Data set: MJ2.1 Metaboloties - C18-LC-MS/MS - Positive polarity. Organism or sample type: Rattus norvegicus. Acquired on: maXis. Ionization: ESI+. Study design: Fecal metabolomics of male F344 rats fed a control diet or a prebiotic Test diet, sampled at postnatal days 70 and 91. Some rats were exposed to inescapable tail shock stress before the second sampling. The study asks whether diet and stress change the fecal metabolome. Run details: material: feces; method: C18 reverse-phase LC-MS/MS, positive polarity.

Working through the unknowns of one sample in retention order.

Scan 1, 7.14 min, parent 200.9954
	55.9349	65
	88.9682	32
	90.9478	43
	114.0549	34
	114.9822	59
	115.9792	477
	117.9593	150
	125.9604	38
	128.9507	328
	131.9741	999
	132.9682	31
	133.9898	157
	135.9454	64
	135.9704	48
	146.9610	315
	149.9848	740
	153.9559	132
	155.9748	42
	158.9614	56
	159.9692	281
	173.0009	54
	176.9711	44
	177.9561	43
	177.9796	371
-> Reads as inorganic or metal-containing ion.

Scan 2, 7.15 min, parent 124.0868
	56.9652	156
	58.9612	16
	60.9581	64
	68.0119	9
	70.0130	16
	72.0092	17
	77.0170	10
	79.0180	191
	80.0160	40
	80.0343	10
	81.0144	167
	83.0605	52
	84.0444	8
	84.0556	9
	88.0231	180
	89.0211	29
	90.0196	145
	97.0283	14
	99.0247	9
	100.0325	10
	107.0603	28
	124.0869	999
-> Best ion formula, uncertain: C6H10N3+.

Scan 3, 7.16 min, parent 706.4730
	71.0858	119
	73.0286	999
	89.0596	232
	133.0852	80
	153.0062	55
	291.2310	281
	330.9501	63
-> C36H68NO12+; most likely C36H64O12 as [M+NH4]+. No structure assigned. A better scan would help confirm this.
Peaks:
71.0858 C5H11+
73.0286 C3H5O2+
89.0596 C4H9O2+
133.0852 C6H13O3+
291.2310 C19H31O2+
Candidates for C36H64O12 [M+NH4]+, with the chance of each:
CCCCCCCCCc1ccc(OCCOCCOCCOCCOCCOCCOCCOCCOCCOCCOC=O)cc1 (in silico) (12%)
CCCCCCCCCc1ccc(OCCOCCOCCOCCOCCOCCOCCOCCOCCOCC(=O)OC)cc1 (6%)
CCCCCCCCCc1ccc(OCCOCCOCCOCCOCCOCCOCCOCCOCCOCCC(=O)O)cc1 (6%)
other (76%)

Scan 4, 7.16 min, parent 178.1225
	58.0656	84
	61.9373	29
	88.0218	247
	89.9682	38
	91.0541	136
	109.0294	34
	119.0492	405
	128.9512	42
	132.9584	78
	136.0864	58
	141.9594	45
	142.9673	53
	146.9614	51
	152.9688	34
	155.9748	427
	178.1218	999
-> The ion is C11H16NO+.

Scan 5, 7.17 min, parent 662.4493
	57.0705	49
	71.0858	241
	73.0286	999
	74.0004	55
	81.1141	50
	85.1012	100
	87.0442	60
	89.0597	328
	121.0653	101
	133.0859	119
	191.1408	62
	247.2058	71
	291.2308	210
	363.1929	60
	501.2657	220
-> C34H64NO11+; most likely C34H60O11 as [M+NH4]+. No structure assigned. Likely class: Benzene and substituted derivatives.
Peaks:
57.0705 C4H9+
71.0858 C5H11+
73.0286 C3H5O2+
85.1012 C6H13+
87.0442 C4H7O2+
89.0597 C4H9O2+
121.0653 C8H9O+
133.0859 C6H13O3+
247.2058 C17H27O+
291.2308 C19H31O2+
Candidates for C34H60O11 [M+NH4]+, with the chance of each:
CCCCCCCCCc1ccc(OCCOCCOCCOCCOCCOCCOCCOCCOCCOC=O)cc1 (in silico) (14%)
CCCCCCCCCc1ccc(OCCOCCOCCOCCOCCOCCOCCOCCOCCC(=O)O)cc1 (13%)
CCCCCCCCCc1ccc(OCCOCCOCCOCCOCCOCCOCCOCCOCC(=O)OC)cc1 (5%)
other (68%)

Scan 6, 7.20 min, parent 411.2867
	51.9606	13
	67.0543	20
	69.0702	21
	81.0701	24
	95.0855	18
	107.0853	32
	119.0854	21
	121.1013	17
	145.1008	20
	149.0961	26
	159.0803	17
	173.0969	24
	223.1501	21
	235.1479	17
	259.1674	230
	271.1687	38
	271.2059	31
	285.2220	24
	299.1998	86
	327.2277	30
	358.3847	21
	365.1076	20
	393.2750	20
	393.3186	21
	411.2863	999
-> C25H40NaO3+; most likely C25H40O3 as [M+Na]+. No structure assigned.
Peaks:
67.0543 C5H7+
69.0702 C5H9+
81.0701 C6H9+
95.0855 C7H11+
107.0853 C8H11+
119.0854 C9H11+
121.1013 C9H13+
145.1008 C11H13+
149.0961 C10H13O+
159.0803 C11H11O+
173.0969 C12H13O+
259.1674 C15H24NaO2+
271.1687 C18H23O2+
271.2059 C19H27O+
285.2220 C20H29O+
299.1998 C20H27O2+
393.2750 C25H38NaO2+ (loss of H2O)
411.2863 precursor

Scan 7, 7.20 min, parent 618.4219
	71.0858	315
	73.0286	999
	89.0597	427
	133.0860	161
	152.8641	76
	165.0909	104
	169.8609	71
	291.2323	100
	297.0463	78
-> C32H60NO10+; most likely C32H56O10 as [M+NH4]+. No structure assigned.
Peaks:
71.0858 C5H11+
73.0286 C3H5O2+
89.0597 C4H9O2+
133.0860 C6H13O3+
165.0909 C10H13O2+
291.2323 C19H31O2+
Candidates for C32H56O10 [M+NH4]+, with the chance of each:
CCCCCCCCCc1ccc(OCCOCCOCCOCCOCCOCCOCCOCCOC=O)cc1 (in silico) (16%)
CCCCCCCCCc1ccc(OCCOCCOCCOCCOCCOCCOCCOCCC(=O)O)cc1 (12%)
CCCCCCCCCc1ccc(OCCOCCOCCOCCOCCOCCOCCOCC(=O)OC)cc1 (5%)
other (67%)

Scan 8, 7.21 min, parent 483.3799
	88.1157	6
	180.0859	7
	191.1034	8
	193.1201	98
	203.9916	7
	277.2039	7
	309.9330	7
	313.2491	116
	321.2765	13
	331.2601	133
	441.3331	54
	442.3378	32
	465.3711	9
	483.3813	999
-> Formula candidates: C30H52NaO3+ 0.11. Neutral losses: C3H6 to 441.3331.

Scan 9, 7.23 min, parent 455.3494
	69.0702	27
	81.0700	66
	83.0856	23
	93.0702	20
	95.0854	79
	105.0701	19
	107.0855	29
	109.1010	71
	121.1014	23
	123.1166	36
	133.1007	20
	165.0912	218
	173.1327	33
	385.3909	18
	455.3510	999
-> C28H48NaO3+; most likely C28H48O3 as [M+Na]+. No structure assigned. Likely class: Steroids and steroid derivatives. Another ion of the same compound would help confirm this.
Peaks:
69.0702 C5H9+
81.0700 C6H9+
83.0856 C6H11+
93.0702 C7H9+
95.0854 C7H11+
105.0701 C8H9+
107.0855 C8H11+
109.1010 C8H13+
121.1014 C9H13+
123.1166 C9H15+
133.1007 C10H13+
165.0912 C10H13O2+
173.1327 C13H17+
455.3510 precursor

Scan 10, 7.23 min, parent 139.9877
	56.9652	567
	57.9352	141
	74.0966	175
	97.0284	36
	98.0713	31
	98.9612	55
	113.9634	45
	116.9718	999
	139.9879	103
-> Reads as inorganic or metal-containing ion.

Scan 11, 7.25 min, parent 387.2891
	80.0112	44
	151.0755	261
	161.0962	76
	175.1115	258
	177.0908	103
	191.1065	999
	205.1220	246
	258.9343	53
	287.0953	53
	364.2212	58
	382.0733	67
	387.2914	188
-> Best ion formula, uncertain: C25H39O3+.
Peaks:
151.0755 C9H11O2+
161.0962 C11H13O+
175.1115 C12H15O+
177.0908 C11H13O2+
191.1065 C12H15O2+
205.1220 C13H17O2+
387.2914 precursor
Candidates, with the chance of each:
11'-Carboxy-gamma-chromanol, Cc1c(O)cc2c(c1C)OC(C)(CCCC(C)CCCC(C)CCC(=O)O)CC2 as [M+H-H2O]+ (25%)
CC(=O)C(C)CCCC(C)=CCCC1(C)CCc2c(C)c(O)c(C)c(C)c2O1 as [M+H]+ (6%)
other (69%)

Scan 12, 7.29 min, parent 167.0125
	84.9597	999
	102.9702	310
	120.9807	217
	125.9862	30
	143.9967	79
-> Reads as inorganic or metal-containing ion.

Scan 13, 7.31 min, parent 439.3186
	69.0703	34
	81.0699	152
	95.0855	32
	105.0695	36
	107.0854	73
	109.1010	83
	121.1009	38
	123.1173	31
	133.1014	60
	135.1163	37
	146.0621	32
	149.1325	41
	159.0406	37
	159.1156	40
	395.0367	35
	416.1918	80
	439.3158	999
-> Best ion formula, uncertain: C27H44NaO3+.
Peaks:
69.0703 C5H9+
81.0699 C6H9+
95.0855 C7H11+
105.0695 C8H9+
107.0854 C8H11+
109.1010 C8H13+
121.1009 C9H13+
123.1173 C9H15+
133.1014 C10H13+
135.1163 C10H15+
149.1325 C11H17+
439.3158 precursor
Candidates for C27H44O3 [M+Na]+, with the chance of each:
Calcitriol, C=C1C(=CC=C2CCCC3(C)C2CCC3C(C)CCCC(C)(C)O)CC(O)CC1O (17%)
Secalciferol, C=C1CCC(O)CC1=CC=C1CCCC2(C)C1CCC2C(C)CCC(O)C(C)(C)O (16%)
C=C1C(O)CC(=CC=C2CCCC3(C)C2CCC3C(C)CCCC(C)(C)O)CC1O (7%)
Tacalcitol, C=C1C(=CC=C2CCCC3(C)C2CCC3C(C)CCC(O)C(C)C)CC(O)CC1O (4%)
CC(C)C(=O)CC(O)C(C)C1CCC2C3CC=C4CC(O)CCC4(C)C3CCC12C (4%)
other (52%)

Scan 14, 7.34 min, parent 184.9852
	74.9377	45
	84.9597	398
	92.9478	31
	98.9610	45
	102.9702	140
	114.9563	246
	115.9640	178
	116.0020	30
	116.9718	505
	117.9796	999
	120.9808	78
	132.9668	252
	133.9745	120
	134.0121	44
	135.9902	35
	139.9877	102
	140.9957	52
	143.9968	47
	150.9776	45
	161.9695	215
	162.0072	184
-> Reads as inorganic or metal-containing ion.

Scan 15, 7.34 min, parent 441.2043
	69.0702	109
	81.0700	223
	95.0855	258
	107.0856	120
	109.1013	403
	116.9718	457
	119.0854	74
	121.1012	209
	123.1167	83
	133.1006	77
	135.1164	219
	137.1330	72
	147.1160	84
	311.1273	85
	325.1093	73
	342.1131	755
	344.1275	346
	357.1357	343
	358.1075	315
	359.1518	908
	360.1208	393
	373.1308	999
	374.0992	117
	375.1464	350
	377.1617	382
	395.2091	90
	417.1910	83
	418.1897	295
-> Fragments with one fitting formula: 147.1160 C11H15+, 137.1330 C10H17+, 135.1164 C10H15+, 133.1006 C10H13+, 123.1167 C9H15+, 121.1012 C9H13+, 119.0854 C9H11+, 109.1013 C8H13+, 107.0856 C8H11+, 95.0855 C7H11+, 81.0700 C6H9+, 69.0702 C5H9+.

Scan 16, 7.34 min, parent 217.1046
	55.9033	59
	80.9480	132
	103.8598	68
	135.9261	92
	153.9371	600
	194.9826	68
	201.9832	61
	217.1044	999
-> Reads as inorganic or metal-containing ion.

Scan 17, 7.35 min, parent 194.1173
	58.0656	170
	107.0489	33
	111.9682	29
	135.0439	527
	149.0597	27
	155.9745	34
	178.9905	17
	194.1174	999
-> [M]+ of C11H16NO2; best candidate, uncertain: (4-carboxyphenyl)methyl-trimethylazanium, C[N+](C)(C)Cc1ccc(C(=O)O)cc1.
Peaks:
58.0656 C3H8N+
107.0489 C7H7O+ (loss of C4H9NO)
135.0439 C8H7O2+ (loss of C3H9N)
149.0597 C9H9O2+ (loss of C2H7N)
194.1174 precursor
Candidates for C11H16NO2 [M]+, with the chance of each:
(4-carboxyphenyl)methyl-trimethylazanium, C[N+](C)(C)Cc1ccc(C(=O)O)cc1 (57%)
(3-carboxyphenyl)methyl-trimethylazanium, C[N+](C)(C)Cc1cccc(C(=O)O)c1 (6%)
other (37%)

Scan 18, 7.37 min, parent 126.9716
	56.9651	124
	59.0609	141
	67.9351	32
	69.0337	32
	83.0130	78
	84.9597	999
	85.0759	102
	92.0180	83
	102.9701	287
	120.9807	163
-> Reads as inorganic or metal-containing ion.

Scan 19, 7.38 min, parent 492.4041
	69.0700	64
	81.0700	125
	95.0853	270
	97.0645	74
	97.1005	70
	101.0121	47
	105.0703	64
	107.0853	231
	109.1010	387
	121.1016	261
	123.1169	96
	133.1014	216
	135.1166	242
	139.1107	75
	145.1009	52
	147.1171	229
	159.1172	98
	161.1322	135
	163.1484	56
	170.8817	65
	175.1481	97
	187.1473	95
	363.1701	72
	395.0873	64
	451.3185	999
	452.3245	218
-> C30H54NO4+; most likely C30H50O4 as [M+NH4]+. No structure assigned.
Peaks:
69.0700 C5H9+
81.0700 C6H9+
95.0853 C7H11+
97.0645 C6H9O+
97.1005 C7H13+
105.0703 C8H9+
107.0853 C8H11+
109.1010 C8H13+
121.1016 C9H13+
123.1169 C9H15+
133.1014 C10H13+
135.1166 C10H15+
139.1107 C9H15O+
145.1009 C11H13+
147.1171 C11H15+
159.1172 C12H15+
161.1322 C12H17+
163.1484 C12H19+
175.1481 C13H19+
187.1473 C14H19+
